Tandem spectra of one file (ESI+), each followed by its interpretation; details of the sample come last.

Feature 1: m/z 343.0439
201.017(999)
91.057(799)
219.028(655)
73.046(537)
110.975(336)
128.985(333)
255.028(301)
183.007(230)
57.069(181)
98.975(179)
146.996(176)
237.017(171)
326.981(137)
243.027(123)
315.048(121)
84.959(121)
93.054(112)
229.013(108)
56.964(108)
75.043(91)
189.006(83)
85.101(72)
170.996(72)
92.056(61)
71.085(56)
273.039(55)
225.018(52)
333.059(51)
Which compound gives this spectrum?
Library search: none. Formula: undetermined. Neutral losses: CO to 315.048. By mass alone: 93.054 C3H9O3+, 85.101 C6H13+, 75.043 C3H7O2+, 71.085 C5H11+, 57.069 C4H9+. tR 277 s.

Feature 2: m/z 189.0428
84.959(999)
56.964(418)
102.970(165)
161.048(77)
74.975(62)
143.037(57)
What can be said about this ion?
Likely calcium adduct ion: CaC6H13O4+. (p = 0.85). tR 277 s.

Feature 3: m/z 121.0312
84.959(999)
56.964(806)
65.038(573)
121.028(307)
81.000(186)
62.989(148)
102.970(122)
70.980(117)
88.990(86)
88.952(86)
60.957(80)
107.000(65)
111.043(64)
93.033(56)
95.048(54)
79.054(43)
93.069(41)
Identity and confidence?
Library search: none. Formula: undetermined. tR 283 s.

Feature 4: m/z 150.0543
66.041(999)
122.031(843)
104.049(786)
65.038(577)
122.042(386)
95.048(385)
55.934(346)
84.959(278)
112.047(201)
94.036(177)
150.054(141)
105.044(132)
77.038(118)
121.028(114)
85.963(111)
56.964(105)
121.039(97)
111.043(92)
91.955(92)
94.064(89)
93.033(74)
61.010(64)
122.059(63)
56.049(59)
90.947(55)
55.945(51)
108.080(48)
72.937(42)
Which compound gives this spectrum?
Best ion formula, uncertain: C8H8NO2+. tR 276 s.

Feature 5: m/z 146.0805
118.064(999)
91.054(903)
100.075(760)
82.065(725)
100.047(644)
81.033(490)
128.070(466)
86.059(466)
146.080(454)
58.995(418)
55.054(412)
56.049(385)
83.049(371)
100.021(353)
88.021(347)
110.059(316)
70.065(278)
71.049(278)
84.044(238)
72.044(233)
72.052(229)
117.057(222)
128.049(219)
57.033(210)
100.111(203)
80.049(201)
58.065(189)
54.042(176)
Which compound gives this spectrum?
Best ion formula, uncertain: C6H12NO3+. (p = 0.51). tR 283 s.
Fragment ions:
  146.080: C6H12NO3+ (precursor)
  128.070: C6H10NO2+
  110.059: C6H8NO+
  100.075: C5H10NO+
  86.059: C4H8NO+
  84.044: C4H6NO+
  83.049: C5H7O+
  82.065: C5H8N+
  81.033: C5H5O+
  80.049: C5H6N+
  72.044: C3H6NO+
  71.049: C4H7O+
  70.065: C4H8N+
  58.065: C3H8N+
  57.033: C3H5O+
  56.049: C3H6N+
  55.054: C4H7+

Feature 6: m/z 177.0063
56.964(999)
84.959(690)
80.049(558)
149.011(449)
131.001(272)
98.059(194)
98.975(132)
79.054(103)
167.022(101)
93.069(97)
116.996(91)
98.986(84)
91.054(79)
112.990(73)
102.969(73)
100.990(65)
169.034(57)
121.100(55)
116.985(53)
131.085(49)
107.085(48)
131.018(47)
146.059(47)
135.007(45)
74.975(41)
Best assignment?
Likely calcium adduct ion: CaC4H9O5+. (p = 0.90). tR 279 s.

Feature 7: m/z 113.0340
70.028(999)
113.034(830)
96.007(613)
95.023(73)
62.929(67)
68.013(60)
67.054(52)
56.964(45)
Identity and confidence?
[M+H]+ of C4H4N2O2; best candidate, uncertain: Uracil, O=c1cc[nH]c(=O)[nH]1. (p = 0.61). tR 280 s.
Structure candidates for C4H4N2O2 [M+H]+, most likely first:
  0.61 Uracil, O=c1cc[nH]c(=O)[nH]1
  0.39 other
Fragment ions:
  113.034: C4H5N2O2+ (precursor)
  96.007: C4H2NO2+
  95.023: C4H3N2O+
  70.028: C3H4NO+
  68.013: C3H2NO+

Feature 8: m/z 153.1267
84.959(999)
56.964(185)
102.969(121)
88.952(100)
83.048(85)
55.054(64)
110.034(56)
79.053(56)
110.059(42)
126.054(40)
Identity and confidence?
Likely formula C10H16O ([M+H]+, ion C10H17O+). Some main peaks are unassigned, so the spectrum may be mixed. tR 282 s.

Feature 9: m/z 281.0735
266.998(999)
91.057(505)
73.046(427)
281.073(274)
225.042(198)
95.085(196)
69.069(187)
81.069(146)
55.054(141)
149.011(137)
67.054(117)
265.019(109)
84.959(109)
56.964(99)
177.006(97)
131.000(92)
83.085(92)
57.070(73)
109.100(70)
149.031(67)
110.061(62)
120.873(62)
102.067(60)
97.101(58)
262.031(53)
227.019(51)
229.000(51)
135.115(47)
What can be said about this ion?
Reads as siloxane background ion. (p = 0.95). tR 277 s.

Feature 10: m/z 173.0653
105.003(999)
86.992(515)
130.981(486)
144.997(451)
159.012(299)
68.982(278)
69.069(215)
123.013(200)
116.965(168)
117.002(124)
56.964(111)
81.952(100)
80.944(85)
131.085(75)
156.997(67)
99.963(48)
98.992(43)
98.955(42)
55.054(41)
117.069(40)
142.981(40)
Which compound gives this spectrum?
Likely magnesium adduct ion: MgC6H13O4+. (p = 0.54). tR 278 s.

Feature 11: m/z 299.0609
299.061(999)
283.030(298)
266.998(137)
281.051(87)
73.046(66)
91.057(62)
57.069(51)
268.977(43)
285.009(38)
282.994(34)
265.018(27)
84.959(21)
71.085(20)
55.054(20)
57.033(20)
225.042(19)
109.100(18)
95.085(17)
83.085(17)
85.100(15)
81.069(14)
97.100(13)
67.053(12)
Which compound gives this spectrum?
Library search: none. Formula: undetermined. By mass alone: 95.085 C7H11+, 83.085 C6H11+, 71.085 C5H11+, 57.069 C4H9+, 57.033 C3H5O+, 55.054 C4H7+. tR 277 s.

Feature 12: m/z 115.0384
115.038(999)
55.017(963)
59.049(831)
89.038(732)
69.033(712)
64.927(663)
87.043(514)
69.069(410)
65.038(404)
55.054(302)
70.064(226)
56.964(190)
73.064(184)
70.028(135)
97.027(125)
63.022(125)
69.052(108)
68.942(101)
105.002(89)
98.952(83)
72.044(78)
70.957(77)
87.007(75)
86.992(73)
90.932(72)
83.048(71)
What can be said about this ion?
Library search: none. Formula: undetermined. Neutral losses: H2O to 97.027, CO to 87.043, CH2O2 to 69.033, C2H4O2 to 55.017. By mass alone: 97.027 C5H5O2+, 87.043 C4H7O2+, 87.007 C3H3O3+, 83.048 C5H7O+, 70.028 C3H4NO+, 69.033 C4H5O+, 65.038 C5H5+, 63.022 C5H3+, 59.049 C3H7O+, 55.054 C4H7+, 55.017 C3H3O+. tR 280 s.

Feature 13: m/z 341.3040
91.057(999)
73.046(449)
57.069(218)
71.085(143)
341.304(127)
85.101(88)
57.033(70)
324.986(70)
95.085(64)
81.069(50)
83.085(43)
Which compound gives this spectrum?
Ion formula C21H41O3+; adduct and structure open. This scan alone may not settle the call. Some main peaks are unassigned, so the spectrum may be mixed. tR 277 s.

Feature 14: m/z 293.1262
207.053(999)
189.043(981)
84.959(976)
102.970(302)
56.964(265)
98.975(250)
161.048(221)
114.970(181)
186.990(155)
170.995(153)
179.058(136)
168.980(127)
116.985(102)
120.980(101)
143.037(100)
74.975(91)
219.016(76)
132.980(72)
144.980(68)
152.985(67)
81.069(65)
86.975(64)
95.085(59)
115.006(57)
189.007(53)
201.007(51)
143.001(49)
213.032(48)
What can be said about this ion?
Likely calcium adduct ion: CaC11H25O6+. (p = 0.60). tR 278 s.

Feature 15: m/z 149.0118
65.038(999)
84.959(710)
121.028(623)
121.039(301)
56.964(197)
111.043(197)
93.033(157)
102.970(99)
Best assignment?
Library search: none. Formula: undetermined. tR 278 s.

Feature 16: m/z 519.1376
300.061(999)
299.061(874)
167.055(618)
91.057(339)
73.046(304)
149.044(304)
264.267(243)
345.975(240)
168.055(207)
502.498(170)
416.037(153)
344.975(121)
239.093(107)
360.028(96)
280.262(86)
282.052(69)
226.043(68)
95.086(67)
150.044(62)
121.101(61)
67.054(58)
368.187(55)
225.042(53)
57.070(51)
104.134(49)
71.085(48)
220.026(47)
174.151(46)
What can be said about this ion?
Reads as siloxane background ion. This scan alone may not settle the call. (p = 0.93). tR 276 s.

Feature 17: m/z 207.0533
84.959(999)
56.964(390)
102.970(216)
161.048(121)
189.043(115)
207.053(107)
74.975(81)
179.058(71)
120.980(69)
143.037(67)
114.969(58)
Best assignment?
Likely calcium adduct ion: CaC6H15O5+. (p = 0.84). tR 278 s.

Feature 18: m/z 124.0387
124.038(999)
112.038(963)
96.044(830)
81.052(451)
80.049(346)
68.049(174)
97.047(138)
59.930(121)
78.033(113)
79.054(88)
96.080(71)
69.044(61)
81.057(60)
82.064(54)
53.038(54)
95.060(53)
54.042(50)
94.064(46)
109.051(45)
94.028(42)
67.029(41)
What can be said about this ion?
Likely formula C6H5NO2 ([M+H]+, ion C6H6NO2+). (p = 0.81). tR 281 s.
Fragment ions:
  124.038: C6H6NO2+ (precursor)
  96.044: C5H6NO+
  94.028: C5H4NO+
  80.049: C5H6N+
  78.033: C5H4N+
  68.049: C4H6N+
  53.038: C4H5+

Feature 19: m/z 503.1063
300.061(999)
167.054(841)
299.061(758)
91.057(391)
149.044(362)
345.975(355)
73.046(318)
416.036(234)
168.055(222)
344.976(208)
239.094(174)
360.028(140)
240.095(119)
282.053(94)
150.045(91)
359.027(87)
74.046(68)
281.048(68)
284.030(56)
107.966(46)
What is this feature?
Reads as siloxane background ion. (p = 0.95). tR 278 s.

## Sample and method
Sample origin: Homo sapiens
Instrument: Orbitrap Fusion Lumos
Preparation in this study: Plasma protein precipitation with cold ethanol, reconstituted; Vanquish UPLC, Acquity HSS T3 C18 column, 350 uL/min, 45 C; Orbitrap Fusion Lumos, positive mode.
Method: C18 HSS T3, positive mode
Material: plasma (NIST SRM 1950)
Extract: cold ethanol protein precipitation
Title: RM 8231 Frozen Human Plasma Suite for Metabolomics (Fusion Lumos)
